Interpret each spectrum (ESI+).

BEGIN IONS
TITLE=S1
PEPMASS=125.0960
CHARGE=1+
125.0966 100 C8H13O+ (precursor)
108.0444 10
107.0855 56 C8H11+ loss of H2O
98.0599 10
97.1011 6 C7H13+ loss of CO
97.0648 22 C6H9O+ loss of C2H4
97.0284 18
84.0556 7
84.0443 15
83.0602 9
83.0490 42 C5H7O+ loss of C3H6
81.0698 20 C6H9+ loss of C2H4O
80.0494 11
79.0541 21 C6H7+ loss of C2H6O
69.0700 10 C5H9+ loss of C3H4O
69.0335 18 C4H5O+ loss of C4H8
55.0545 13 C4H7+ loss of C4H6O
55.0181 7 C3H3O+ loss of C5H10
END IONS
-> Likely formula C8H12O ([M+H]+, ion C8H13O+). Confidence 0.75. RT 303 s.
Possible structures for C8H12O [M+H]+ (probability): 2,4-dimethylcyclohex-2-en-1-one, CC1=CC(C)CCC1=O 3% | 3,4-dimethylcyclohex-2-en-1-one, CC1=CC(=O)CCC1C 3% | 1-(5-methylcyclopenten-1-yl)ethanone, CC(=O)C1=CCCC1C 3% | 2,3-Dimethyl-2-cyclohexen-1-one, CC1=C(C)C(=O)CCC1 3% | none of these 88%

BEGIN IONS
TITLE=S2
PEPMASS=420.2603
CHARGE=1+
385.2216 100 C20H33O7+ loss of H2O + NH3
363.2141 14
245.1379 48 C12H21O5+
231.1215 18 C11H19O5+
229.1429 21 C12H21O4+
227.1275 90 C12H19O4+
215.1275 46 C11H19O4+
213.1116 28 C11H17O4+
189.1119 41 C9H17O4+
175.0958 15 C8H15O4+
159.1009 14 C8H15O3+
125.0959 46 C8H13O+
111.0804 15 C7H11O+
109.1012 17 C8H13+
107.0855 15 C8H11+
97.1011 23 C7H13+
95.0854 56 C7H11+
83.0853 13 C6H11+
END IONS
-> Best ion formula, uncertain: C20H38NO8+. RT 292 s.

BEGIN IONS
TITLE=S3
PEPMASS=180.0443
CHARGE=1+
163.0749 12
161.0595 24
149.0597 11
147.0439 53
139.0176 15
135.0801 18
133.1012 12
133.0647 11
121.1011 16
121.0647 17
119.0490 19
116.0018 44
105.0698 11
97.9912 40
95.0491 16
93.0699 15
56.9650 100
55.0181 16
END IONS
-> Small ions: 105.0698 C8H9+, 55.0181 C3H3O+. No formula scored well. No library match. RT 302 s.

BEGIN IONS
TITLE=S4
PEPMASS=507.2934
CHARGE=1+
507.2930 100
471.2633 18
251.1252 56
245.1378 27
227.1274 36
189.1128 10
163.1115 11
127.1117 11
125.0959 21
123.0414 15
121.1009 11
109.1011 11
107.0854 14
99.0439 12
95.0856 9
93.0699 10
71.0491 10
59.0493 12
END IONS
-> Small ions: 163.1115 C11H15O+, 127.1117 C8H15O+, 125.0959 C8H13O+, 121.1009 C9H13+, 109.1011 C8H13+, 107.0854 C8H11+, 99.0439 C5H7O2+, 95.0856 C7H11+, 93.0699 C7H9+, 71.0491 C4H7O+, 59.0493 C3H7O+. No formula scored well. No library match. RT 290 s.

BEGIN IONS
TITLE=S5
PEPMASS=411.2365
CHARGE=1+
411.2356 100 C22H35O7+ (precursor)
351.2136 9
240.1591 15
209.1167 8 C12H17O3+
127.1117 9 C8H15O+
125.0960 17 C8H13O+
123.0803 11 C8H11O+
121.1012 9 C9H13+
109.1011 9 C8H13+
109.0647 9 C7H9O+
107.0855 12 C8H11+
99.0439 14 C5H7O2+
95.0854 10 C7H11+
93.0697 8 C7H9+
85.0646 9 C5H9O+
83.0491 9 C5H7O+
81.0698 11 C6H9+
71.0491 9 C4H7O+
END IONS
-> Best ion formula, uncertain: C22H35O7+. Another ion of the same compound would help confirm this. Confidence 0.79. RT 299 s.

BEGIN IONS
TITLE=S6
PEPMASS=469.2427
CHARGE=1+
469.2406 100 C24H37O9+ (precursor)
227.1272 24 C12H19O4+
225.1111 16 C12H17O4+
189.1116 42 C9H17O4+
189.0909 10 C12H13O2+
179.1064 12 C11H15O2+
161.0958 19 C11H13O+
151.1116 12 C10H15O+
133.1010 30 C10H13+
125.0959 56 C8H13O+
119.0854 9 C9H11+
107.0854 20 C8H11+
97.1011 45 C7H13+
93.0698 12 C7H9+
83.0854 19 C6H11+
81.0698 14 C6H9+
67.0543 10 C5H7+
55.0545 15 C4H7+
END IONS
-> Best ion formula, uncertain: C24H37O9+. Confidence 0.57. RT 300 s.

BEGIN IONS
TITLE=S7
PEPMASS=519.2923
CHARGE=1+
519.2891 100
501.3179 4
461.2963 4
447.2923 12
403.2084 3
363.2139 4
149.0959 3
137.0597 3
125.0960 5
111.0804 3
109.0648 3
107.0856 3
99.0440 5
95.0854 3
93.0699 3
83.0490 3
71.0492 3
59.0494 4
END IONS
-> Small ions: 149.0959 C10H13O+, 137.0597 C8H9O2+, 125.0960 C8H13O+, 111.0804 C7H11O+, 109.0648 C7H9O+, 107.0856 C8H11+, 99.0440 C5H7O2+, 95.0854 C7H11+, 93.0699 C7H9+, 83.0490 C5H7O+, 71.0492 C4H7O+, 59.0494 C3H7O+. Candidate ion formulas, none certain: C27H44NaO8+, score 0.29. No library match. RT 295 s.

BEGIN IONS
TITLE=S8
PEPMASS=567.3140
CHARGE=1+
351.1770 34 C17H28NaO6+
309.1668 24 C15H26NaO5+
293.1367 19
265.1411 23 C13H22NaO4+
251.1253 100 C12H20NaO4+
219.1014 16 C13H15O3+
207.0992 17 C10H16NaO3+
177.0545 35 C10H9O3+
167.0693 32 C9H11O3+
165.0900 19 C10H13O2+
151.0746 16 C9H11O2+
137.0594 18 C8H9O2+
125.0961 25 C8H13O+
123.0417 48 C5H8NaO2+
109.0648 18 C7H9O+
107.0855 17 C8H11+
99.0438 19 C5H7O2+
59.0494 20 C3H7O+
END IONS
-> Best ion formula, uncertain: C28H48NaO10+. This spectrum alone may not be enough to confirm it. Confidence 0.64. RT 295 s.

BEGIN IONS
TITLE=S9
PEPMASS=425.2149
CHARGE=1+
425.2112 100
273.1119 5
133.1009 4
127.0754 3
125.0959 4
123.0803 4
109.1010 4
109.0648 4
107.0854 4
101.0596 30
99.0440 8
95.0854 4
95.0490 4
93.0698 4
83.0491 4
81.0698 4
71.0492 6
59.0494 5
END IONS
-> Small ions: 133.1009 C10H13+, 127.0754 C7H11O2+, 125.0959 C8H13O+, 123.0803 C8H11O+, 109.1010 C8H13+, 109.0648 C7H9O+, 107.0854 C8H11+, 101.0596 C5H9O2+, 99.0440 C5H7O2+, 95.0854 C7H11+, 95.0490 C6H7O+, 93.0698 C7H9+, 83.0491 C5H7O+, 81.0698 C6H9+, 71.0492 C4H7O+, 59.0494 C3H7O+. No formula scored well. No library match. RT 294 s.

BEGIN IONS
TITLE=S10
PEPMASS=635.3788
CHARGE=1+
635.3784 100 C35H55O10+ (precursor)
617.3677 5 C35H53O9+ loss of H2O
577.3350 6 C32H49O9+ loss of C3H6O
519.2949 5 C29H43O8+
493.2767 4
419.2426 4 C24H35O6+
393.2257 3 C22H33O6+
349.1987 5
335.1820 4
319.1876 3
309.1671 5
251.1253 5
133.0859 6
125.0960 5 C8H13O+
89.0596 13
87.0440 4 C4H7O2+
73.0285 4 C3H5O2+
59.0495 4 C3H7O+
END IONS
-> Likely formula C35H54O10 ([M+H]+, ion C35H55O10+). A better scan would help confirm this. Confidence 0.73. RT 296 s.
Possible structures for C35H54O10 [M+H]+ (probability): C=C(C)C1CCC(C)=CC1c1c(OC(=O)COCCOCCOC)cc(CCCCC)cc1OC(=O)COCCOCCOC 31% | none of these 69%

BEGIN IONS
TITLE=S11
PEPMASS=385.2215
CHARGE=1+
385.2219 73 C20H33O7+ (precursor)
282.2424 44
227.1275 21 C12H19O4+
189.1120 37 C9H17O4+
175.0966 11 C8H15O4+
159.1015 16 C8H15O3+
125.0960 49 C8H13O+
111.0804 11 C7H11O+
109.1011 18 C8H13+
107.0854 15 C8H11+
99.0440 14 C5H7O2+
97.1011 34 C7H13+
95.0854 100 C7H11+
88.0756 36
83.0854 25 C6H11+
81.0699 12 C6H9+
67.0543 21 C5H7+
55.0545 13 C4H7+
END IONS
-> Best ion formula, uncertain: C20H33O7+. Another ion of the same compound would help confirm this. Confidence 0.82. RT 289 s.

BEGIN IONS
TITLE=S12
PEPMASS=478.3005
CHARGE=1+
459.2697 10
443.2664 7
165.0905 7 C10H13O2+
149.0959 7 C10H13O+
135.0803 7 C9H11O+
125.0960 16 C8H13O+
123.0803 8 C8H11O+
109.0647 10 C7H9O+
107.0855 12 C8H11+
101.0597 8 C5H9O2+
99.0440 14 C5H7O2+
95.0854 8 C7H11+
95.0490 7 C6H7O+
93.0698 7 C7H9+
83.0490 14 C5H7O+
71.0492 8 C4H7O+
59.0493 100 C3H7O+
55.0545 8 C4H7+
END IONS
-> Likely formula C23H40O9 ([M+NH4]+, ion C23H44NO9+). Confidence 0.85. RT 287 s.

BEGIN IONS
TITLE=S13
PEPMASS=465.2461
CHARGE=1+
349.1970 35 C18H30NaO5+
265.1409 28 C13H22NaO4+
251.1252 81 C12H20NaO4+
209.1151 26 C10H18NaO3+
165.0898 32 C10H13O2+
149.0962 27 C10H13O+
125.0959 52 C8H13O+
123.0803 27 C8H11O+
123.0416 100 C5H8NaO2+
109.1012 30 C8H13+
109.0646 30 C7H9O+
107.0853 35 C8H11+
99.0440 42 C5H7O2+
95.0853 31 C7H11+
95.0491 25 C6H7O+
85.0647 26 C5H9O+
83.0491 26 C5H7O+
81.0699 25 C6H9+
END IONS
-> Best ion formula, uncertain: C23H38NaO8+. Confidence 0.56. RT 295 s.

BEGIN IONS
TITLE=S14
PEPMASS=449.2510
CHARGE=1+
449.2509 100 C23H38NaO7+ (precursor)
431.2368 5
391.2083 4 C20H32NaO6+ loss of C3H6O
333.0938 10
233.1143 7 C12H18NaO3+
193.1200 10 C10H18NaO2+
191.1047 5 C10H16NaO2+
135.0802 5 C9H11O+
125.0959 7 C8H13O+
123.0417 4 C5H8NaO2+
109.1011 4 C8H13+
109.0647 4 C7H9O+
107.0854 5 C8H11+
99.0440 5 C5H7O2+
95.0853 5 C7H11+
95.0491 4 C6H7O+
93.0698 4 C7H9+
81.0698 5 C6H9+
END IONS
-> Likely formula C23H38O7 ([M+Na]+, ion C23H38NaO7+). A better scan would help confirm this. Confidence 0.71. RT 300 s.

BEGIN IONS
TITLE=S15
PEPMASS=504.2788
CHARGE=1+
469.2412 49 C24H37O9+ loss of H2O + NH3
299.1484 54 C15H23O6+
245.1378 78 C12H21O5+
227.1273 100 C12H19O4+
189.1124 49 C9H17O4+
151.1115 22 C10H15O+
133.1011 37 C10H13+
127.1116 23 C8H15O+
125.0960 72 C8H13O+
109.1011 30 C8H13+
109.0647 23 C7H9O+
107.0854 38 C8H11+
99.0441 30 C5H7O2+
97.1012 27 C7H13+
95.0854 24 C7H11+
93.0699 25 C7H9+
81.0698 23 C6H9+
71.0491 25 C4H7O+
END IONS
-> Likely formula C24H38O10 ([M+NH4]+, ion C24H42NO10+). A better scan would help confirm this. Confidence 0.85. RT 301 s.

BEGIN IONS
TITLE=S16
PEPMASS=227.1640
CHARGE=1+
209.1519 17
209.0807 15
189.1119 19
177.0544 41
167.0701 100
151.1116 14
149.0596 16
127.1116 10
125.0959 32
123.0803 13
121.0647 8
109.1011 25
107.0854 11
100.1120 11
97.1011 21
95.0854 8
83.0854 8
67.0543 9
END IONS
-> Likely formula C13H22O3 ([M+H]+, ion C13H23O3+). RT 288 s.

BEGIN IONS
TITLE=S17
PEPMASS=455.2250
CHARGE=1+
455.2243 100 C21H36NaO9+ (precursor)
268.1233 1
267.1199 15 C12H20NaO5+
245.1379 4 C12H21O5+
227.1277 1
212.0974 1
211.0938 18 C9H16NaO4+
189.1119 5 C9H17O4+
171.1017 1 C9H15O3+
153.0907 1
135.0803 1
125.0959 4 C8H13O+
111.0804 1
107.0854 1 C8H11+
97.1011 2 C7H13+
83.0854 1 C6H11+
81.0698 1
55.0545 1
END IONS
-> Best ion formula, uncertain: C21H36NaO9+. RT 286 s.

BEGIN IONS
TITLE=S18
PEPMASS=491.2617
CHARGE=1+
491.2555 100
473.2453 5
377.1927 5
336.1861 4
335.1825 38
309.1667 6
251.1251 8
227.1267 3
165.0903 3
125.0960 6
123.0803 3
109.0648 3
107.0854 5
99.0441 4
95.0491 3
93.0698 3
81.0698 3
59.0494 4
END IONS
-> Small ions: 125.0960 C8H13O+, 123.0803 C8H11O+, 109.0648 C7H9O+, 107.0854 C8H11+, 99.0441 C5H7O2+, 95.0491 C6H7O+, 93.0698 C7H9+, 81.0698 C6H9+, 59.0494 C3H7O+. No formula scored well. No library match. RT 286 s.

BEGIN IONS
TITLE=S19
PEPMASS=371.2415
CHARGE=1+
371.2432 77 C20H35O6+ (precursor)
328.2480 15
229.1431 29 C12H21O4+
199.1328 23 C11H19O3+
173.1172 38 C9H17O3+
167.0702 25 C9H11O3+
155.1065 16 C9H15O2+
143.1064 14 C8H15O2+
125.0960 53 C8H13O+
109.1011 100 C8H13+
107.0855 29 C8H11+
97.1011 52 C7H13+
95.0855 20 C7H11+
83.0855 27 C6H11+
81.0698 26 C6H9+
79.0542 21 C6H7+
67.0543 63 C5H7+
55.0545 32 C4H7+
END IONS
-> Likely formula C20H34O6 ([M+H]+, ion C20H35O6+). Confidence 0.81. RT 296 s.

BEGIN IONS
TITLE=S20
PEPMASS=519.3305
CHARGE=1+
501.3195 63 C30H45O6+ loss of H2O
461.2855 79
403.2086 78
363.2155 46 C21H31O5+
251.1252 89
163.1115 43 C11H15O+
137.0595 66 C8H9O2+
125.0959 100 C8H13O+
123.0803 52 C8H11O+
109.1011 46 C8H13+
109.0647 45 C7H9O+
107.0855 68 C8H11+
99.0440 55 C5H7O2+
95.0855 50 C7H11+
95.0492 43 C6H7O+
93.0698 44 C7H9+
71.0491 47 C4H7O+
59.0494 61 C3H7O+
END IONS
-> Best ion formula, uncertain: C30H47O7+. This spectrum alone may not be enough to confirm it. Confidence 0.61. RT 288 s.

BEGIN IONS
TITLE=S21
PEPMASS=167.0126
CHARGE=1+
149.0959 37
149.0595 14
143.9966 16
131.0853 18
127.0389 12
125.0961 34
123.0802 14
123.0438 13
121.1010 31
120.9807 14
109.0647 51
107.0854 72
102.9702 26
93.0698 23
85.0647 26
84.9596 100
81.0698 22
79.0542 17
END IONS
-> Likely inorganic or metal-containing ion. A better scan would help confirm this. Confidence 0.78. RT 301 s.

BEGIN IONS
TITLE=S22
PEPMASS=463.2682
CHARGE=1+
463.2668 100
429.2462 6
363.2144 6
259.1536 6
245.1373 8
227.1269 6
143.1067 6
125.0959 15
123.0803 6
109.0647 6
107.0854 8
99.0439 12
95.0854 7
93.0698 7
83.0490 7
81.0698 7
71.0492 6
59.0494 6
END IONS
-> Candidate ion formulas, none certain: C26H39O7+, score 0.71. The first would be C26H38O7 as [M+H]+. If C26H39O7+: fragment formulas: 259.1536 C13H23O5+, 245.1373 C12H21O5+, 227.1269 C12H19O4+, 143.1067 C8H15O2+, 125.0959 C8H13O+, 123.0803 C8H11O+, 109.0647 C7H9O+, 107.0854 C8H11+, 99.0439 C5H7O2+, 95.0854 C7H11+, 93.0698 C7H9+, 83.0490 C5H7O+, 81.0698 C6H9+, 71.0492 C4H7O+, 59.0494 C3H7O+. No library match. RT 300 s.

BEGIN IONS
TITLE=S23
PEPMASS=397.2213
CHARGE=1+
397.2220 100 C21H33O7+ (precursor)
327.0858 14
245.1385 24 C12H21O5+
245.1166 13
227.1274 28 C12H19O4+
189.1120 87 C9H17O4+
175.0388 14 C10H7O3+
171.1013 16 C9H15O3+
153.0908 15 C9H13O2+
135.0803 11 C9H11O+
125.0960 80 C8H13O+
109.1011 11 C8H13+
107.0854 22 C8H11+
97.1011 58 C7H13+
83.0854 16 C6H11+
81.0698 11 C6H9+
67.0543 19 C5H7+
55.0545 15 C4H7+
END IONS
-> Best ion formula, uncertain: C21H33O7+. Another ion of the same compound would help confirm this. Confidence 0.54. RT 290 s.

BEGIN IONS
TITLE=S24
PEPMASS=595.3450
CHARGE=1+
595.3447 100 C30H52NaO10+ (precursor)
577.3372 5
537.3032 10 C27H46NaO9+ loss of C3H6O
479.2611 15 C24H40NaO8+
463.2690 5
453.2457 7 C22H38NaO8+
437.2515 11
421.2171 5
395.2024 4 C19H32NaO7+
393.2263 7 C22H33O6+
379.2089 30 C19H32NaO6+
335.1817 7 C17H28NaO5+
193.1201 8 C10H18NaO2+
167.0700 10 C9H11O3+
133.0860 5 C6H13O3+
125.0960 5 C8H13O+
89.0596 12 C4H9O2+
73.0284 6 C3H5O2+
END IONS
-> Likely formula C30H52O10 ([M+Na]+, ion C30H52NaO10+). A better scan would help confirm this. Confidence 0.74. RT 295 s.

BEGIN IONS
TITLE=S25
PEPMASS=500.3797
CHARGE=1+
483.3549 4
291.2168 2
233.1745 9 C12H25O4+
175.1327 22 C9H19O3+
125.0961 2
117.0909 47 C6H13O2+
115.0752 5 C6H11O2+
101.0960 2
99.0804 4
99.0441 3
59.0494 100 C3H7O+
57.0338 8 C3H5O+
END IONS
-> Likely PPG (8), CC(O)COC(C)COC(C)COC(C)COC(C)COC(C)COC(C)COC(C)CO (C24H50O9, [M+NH4]+). Confidence 0.71. RT 291 s.
Possible structures for C24H50O9 [M+NH4]+ (probability): PPG (8), CC(O)COC(C)COC(C)COC(C)COC(C)COC(C)COC(C)COC(C)CO 71% | CC(O)COC(C)COC(C)COC(C)COCC(C)OCC(C)OCC(C)OCC(C)O 6% | none of these 23%

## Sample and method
Source given for the study: built environment
Instrument: Q Exactive
Preparation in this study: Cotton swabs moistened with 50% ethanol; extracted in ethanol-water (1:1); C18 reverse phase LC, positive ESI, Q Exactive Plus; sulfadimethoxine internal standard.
Material: metal surface swab
Setting: office building
Method: C18 positive ESI Q Exactive Plus
Surface location: building_door_handle
Extract: 50% ethanol
Study: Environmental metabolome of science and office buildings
